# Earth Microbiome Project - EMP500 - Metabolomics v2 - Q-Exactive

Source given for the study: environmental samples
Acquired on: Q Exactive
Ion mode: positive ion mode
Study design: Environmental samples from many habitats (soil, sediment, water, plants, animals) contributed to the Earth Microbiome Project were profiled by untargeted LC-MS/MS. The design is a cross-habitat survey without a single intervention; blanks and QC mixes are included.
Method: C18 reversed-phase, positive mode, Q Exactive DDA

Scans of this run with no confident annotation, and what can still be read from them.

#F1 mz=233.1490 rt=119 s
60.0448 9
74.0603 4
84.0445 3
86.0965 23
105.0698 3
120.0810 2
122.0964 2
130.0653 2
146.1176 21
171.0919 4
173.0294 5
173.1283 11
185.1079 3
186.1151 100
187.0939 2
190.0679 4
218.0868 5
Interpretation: Ion formula C10H21N2O4+; adduct and structure open. This scan alone may not settle the call. Some main peaks are unassigned, so the spectrum may be mixed.

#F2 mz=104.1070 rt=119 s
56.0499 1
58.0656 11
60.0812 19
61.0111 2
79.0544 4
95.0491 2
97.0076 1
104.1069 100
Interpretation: [M]+ of C5H14NO; a weak lead is Choline, C[N+](C)(C)CCO or something close to it.
Fragment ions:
- m/z 104.1069 C5H14NO+ (precursor)
- m/z 60.0812 C3H10N+ (loss of C2H4O)
- m/z 58.0656 C3H8N+ (loss of C2H6O)
- m/z 56.0499 C3H6N+ (loss of C2H8O)
Chance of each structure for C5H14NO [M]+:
- Choline, C[N+](C)(C)CCO 46%
- other 54%

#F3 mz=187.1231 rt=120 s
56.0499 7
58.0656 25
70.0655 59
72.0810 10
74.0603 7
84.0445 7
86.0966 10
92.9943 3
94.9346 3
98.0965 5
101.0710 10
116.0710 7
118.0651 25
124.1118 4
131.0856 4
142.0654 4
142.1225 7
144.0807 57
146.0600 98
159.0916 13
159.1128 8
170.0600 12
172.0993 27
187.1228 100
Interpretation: Ion formula C12H15N2+; adduct and structure open.
Fragment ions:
- m/z 187.1228 C12H15N2+ (precursor)
- m/z 172.0993 C11H12N2+•
- m/z 159.0916 C10H11N2+ (loss of C2H4)
- m/z 144.0807 C10H10N+ (loss of C2H5N)
- m/z 118.0651 C8H8N+ (loss of C4H7N)
- m/z 98.0965 C6H12N+ (loss of C6H3N)
- m/z 72.0810 C4H10N+ (loss of C8H5N)
- m/z 70.0655 C4H8N+ (loss of C8H7N)
- m/z 58.0656 C3H8N+ (loss of C9H7N)
- m/z 56.0499 C3H6N+ (loss of C9H9N)
Chance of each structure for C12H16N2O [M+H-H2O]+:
- Bufotenine, CN(C)CCc1c[nH]c2ccc(O)cc12 36%
- other 64%

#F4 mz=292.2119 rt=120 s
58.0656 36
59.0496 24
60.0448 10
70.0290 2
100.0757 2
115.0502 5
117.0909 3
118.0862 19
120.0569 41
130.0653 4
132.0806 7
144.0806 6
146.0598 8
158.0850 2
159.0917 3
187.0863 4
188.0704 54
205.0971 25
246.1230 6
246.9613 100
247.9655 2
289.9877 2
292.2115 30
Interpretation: Best ion formula, uncertain: C14H30NO5+. This scan alone may not settle the call.

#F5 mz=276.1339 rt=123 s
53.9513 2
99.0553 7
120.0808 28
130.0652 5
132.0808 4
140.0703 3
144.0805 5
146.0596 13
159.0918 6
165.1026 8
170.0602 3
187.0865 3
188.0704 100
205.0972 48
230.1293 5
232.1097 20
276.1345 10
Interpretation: [M+H]+ of C14H17N3O3; a weak lead is Alanyl-tryptophan, CC(N)C(=O)NC(Cc1c[nH]c2ccccc12)C(=O)O or something close to it.
Fragment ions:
- m/z 276.1345 C14H18N3O3+ (precursor)
- m/z 230.1293 C13H16N3O+ (loss of CH2O2)
- m/z 205.0972 C11H13N2O2+ (loss of C3H5NO)
- m/z 188.0704 C11H10NO2+ (loss of C3H8N2O)
- m/z 165.1026 C9H13N2O+ (loss of C5H5NO2)
- m/z 159.0918 C10H11N2+ (loss of C4H7NO3)
- m/z 146.0596 C9H8NO+ (loss of C5H10N2O2)
- m/z 144.0805 C10H10N+ (loss of C4H8N2O3)
- m/z 132.0808 C9H10N+ (loss of C5H8N2O3)
- m/z 130.0652 C9H8N+ (loss of C5H10N2O3)
- m/z 120.0808 C8H10N+ (loss of C6H8N2O3)
- m/z 99.0553 C4H7N2O+ (loss of C10H11NO2)
Chance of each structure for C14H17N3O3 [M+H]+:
- Alanyl-tryptophan, CC(N)C(=O)NC(Cc1c[nH]c2ccccc12)C(=O)O 56%
- CC(N)C(=O)NC(Cc1cc2ccccc2[nH]1)C(=O)O 4%
- other 40%

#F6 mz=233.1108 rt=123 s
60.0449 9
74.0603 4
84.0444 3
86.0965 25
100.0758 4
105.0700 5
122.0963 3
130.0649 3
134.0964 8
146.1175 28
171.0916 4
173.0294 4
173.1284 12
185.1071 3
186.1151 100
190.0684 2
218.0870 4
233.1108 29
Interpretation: Best ion formula, uncertain: C13H17N2S+.
Fragment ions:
- m/z 233.1108 C13H17N2S+ (precursor)
- m/z 186.1151 C12H14N2+•
- m/z 134.0964 C9H12N+ (loss of C4H5NS)
- m/z 105.0700 C8H9+ (loss of C5H8N2S)
- m/z 86.0965 C5H12N+ (loss of C8H5NS)

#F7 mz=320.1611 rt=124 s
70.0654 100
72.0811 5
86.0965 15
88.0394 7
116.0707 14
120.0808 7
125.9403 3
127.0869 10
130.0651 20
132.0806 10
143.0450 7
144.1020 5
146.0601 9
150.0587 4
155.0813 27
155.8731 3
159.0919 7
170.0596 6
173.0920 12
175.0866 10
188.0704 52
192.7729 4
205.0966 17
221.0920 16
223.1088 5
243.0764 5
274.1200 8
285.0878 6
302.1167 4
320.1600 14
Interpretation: [M+H]+ of C16H21N3O4; a weak lead is Pro-Gly-Phe, O=C(CNC(=O)C1CCCN1)NC(Cc1ccccc1)C(=O)O or something close to it.
Fragment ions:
- m/z 320.1600 C16H22N3O4+ (precursor)
- m/z 243.0764 C13H11N2O3+ (loss of C3H11NO)
- m/z 221.0920 C11H13N2O3+ (loss of C5H9NO)
- m/z 205.0966 C11H13N2O2+ (loss of C5H9NO2)
- m/z 188.0704 C11H10NO2+ (loss of C5H12N2O2)
- m/z 175.0866 C10H11N2O+ (loss of C6H11NO3)
- m/z 173.0920 C7H13N2O3+ (loss of C9H9NO)
- m/z 170.0596 C11H8NO+ (loss of C5H14N2O3)
- m/z 159.0919 C10H11N2+ (loss of C6H11NO4)
- m/z 155.0813 C7H11N2O2+ (loss of C9H11NO2)
- m/z 146.0601 C9H8NO+ (loss of C7H14N2O3)
- m/z 144.1020 C7H14NO2+ (loss of C9H8N2O2)
- m/z 143.0450 C5H7N2O3+ (loss of C11H15NO)
- m/z 132.0806 C9H10N+ (loss of C7H12N2O4)
- m/z 130.0651 C9H8N+ (loss of C7H14N2O4)
- m/z 127.0869 C6H11N2O+ (loss of C10H11NO3)
- m/z 120.0808 C8H10N+
- m/z 116.0707 C5H10NO2+
- m/z 88.0394 C3H6NO2+
- m/z 86.0965 C5H12N+
- m/z 72.0811 C4H10N+
- m/z 70.0654 C4H8N+
Chance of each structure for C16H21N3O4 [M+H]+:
- Pro-Gly-Phe, O=C(CNC(=O)C1CCCN1)NC(Cc1ccccc1)C(=O)O 61%
- other 39%

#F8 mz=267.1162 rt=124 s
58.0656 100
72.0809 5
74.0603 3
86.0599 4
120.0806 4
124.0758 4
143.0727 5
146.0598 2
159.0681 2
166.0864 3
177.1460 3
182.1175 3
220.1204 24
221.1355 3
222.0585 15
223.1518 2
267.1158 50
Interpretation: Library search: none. Tentative formulas, best first: C13H19N2O2S+ (80% of fragment height). If right, neutral C13H18N2O2S, [M+H]+. If C13H19N2O2S+: peaks explained: 222.0585 C11H12NO2S+, 120.0806 C8H10N+, 72.0809 C4H10N+, 58.0656 C3H8N+. Mass differences fit C2H7N to 222.0585.
